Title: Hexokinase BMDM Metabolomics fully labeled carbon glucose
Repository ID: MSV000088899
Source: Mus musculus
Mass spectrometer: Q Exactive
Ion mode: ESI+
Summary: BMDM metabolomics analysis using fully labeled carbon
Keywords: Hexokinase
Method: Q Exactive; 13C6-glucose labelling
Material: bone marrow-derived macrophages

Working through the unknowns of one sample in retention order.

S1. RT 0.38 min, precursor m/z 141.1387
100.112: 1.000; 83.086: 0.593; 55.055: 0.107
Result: Best ion formula, uncertain: C8H17N2+. Estimated probability 0.79.
Annotated peaks: 100.112 C6H14N+ (loss of C2H3N) | 83.086 C6H11+ (loss of C2H6N2) | 55.055 C4H7+ (loss of C4H10N2)

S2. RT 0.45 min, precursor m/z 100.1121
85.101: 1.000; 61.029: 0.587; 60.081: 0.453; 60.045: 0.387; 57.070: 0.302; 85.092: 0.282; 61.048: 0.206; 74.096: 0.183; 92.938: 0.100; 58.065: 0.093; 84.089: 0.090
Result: Composition C6H14N+; not identified further.

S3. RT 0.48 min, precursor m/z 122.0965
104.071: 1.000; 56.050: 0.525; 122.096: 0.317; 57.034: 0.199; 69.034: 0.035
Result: Composition C8H12N+; not identified further.

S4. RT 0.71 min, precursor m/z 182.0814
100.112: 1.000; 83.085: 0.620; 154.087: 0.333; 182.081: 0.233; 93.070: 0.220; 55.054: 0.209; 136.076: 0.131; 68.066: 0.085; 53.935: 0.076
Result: Composition C9H12NO3+; not identified further. Estimated probability 1.00.
Annotated peaks: 182.081 C9H12NO3+ (precursor) | 154.087 C8H12NO2+ (loss of CO) | 136.076 C8H10NO+ (loss of CH2O2) | 93.070 C7H9+ (loss of C2H3NO3) | 83.085 C6H11+ (loss of C3HNO3) | 55.054 C4H7+
Structure candidates for C9H11NO3 [M+H]+, most likely first: Tyrosine, NC(Cc1ccc(O)cc1)C(=O)O 0.13 | CC12C(=O)N=C(O)C1C1CCC2O1 0.05 | not listed 0.82

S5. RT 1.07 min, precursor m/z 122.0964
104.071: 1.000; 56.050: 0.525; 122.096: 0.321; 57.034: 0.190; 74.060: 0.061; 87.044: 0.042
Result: Composition C8H12N+; not identified further.

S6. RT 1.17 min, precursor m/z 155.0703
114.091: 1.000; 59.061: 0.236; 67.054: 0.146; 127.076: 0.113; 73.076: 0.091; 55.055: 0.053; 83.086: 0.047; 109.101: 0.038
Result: Best ion formula, uncertain: C8H11O3+. This spectrum alone may not be enough to confirm it. Some main peaks are unassigned, so the spectrum may be mixed.

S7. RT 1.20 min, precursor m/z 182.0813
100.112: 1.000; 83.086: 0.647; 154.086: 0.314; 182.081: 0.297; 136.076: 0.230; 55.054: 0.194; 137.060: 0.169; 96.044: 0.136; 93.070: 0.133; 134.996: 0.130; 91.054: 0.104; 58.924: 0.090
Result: Composition C9H12NO3+; not identified further. Estimated probability 1.00.
Annotated peaks: 182.081 C9H12NO3+ (precursor) | 154.086 C8H12NO2+ (loss of CO) | 137.060 C8H9O2+ (loss of CH3NO) | 136.076 C8H10NO+ (loss of CH2O2) | 96.044 C5H6NO+ (loss of C4H6O2) | 93.070 C7H9+ (loss of C2H3NO3) | 91.054 C7H7+ (loss of C2H5NO3) | 83.086 C6H11+ (loss of C3HNO3) | 55.054 C4H7+
Structure candidates for C9H11NO3 [M+H]+, most likely first: Tyrosine, NC(Cc1ccc(O)cc1)C(=O)O 0.13 | CC12C(=O)N=C(O)C1C1CCC2O1 0.05 | not listed 0.82

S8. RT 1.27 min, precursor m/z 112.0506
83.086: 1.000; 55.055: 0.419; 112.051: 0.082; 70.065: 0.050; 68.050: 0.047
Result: Best ion formula, uncertain: C4H6N3O+. This spectrum alone may not be enough to confirm it. Some main peaks are unassigned, so the spectrum may be mixed.
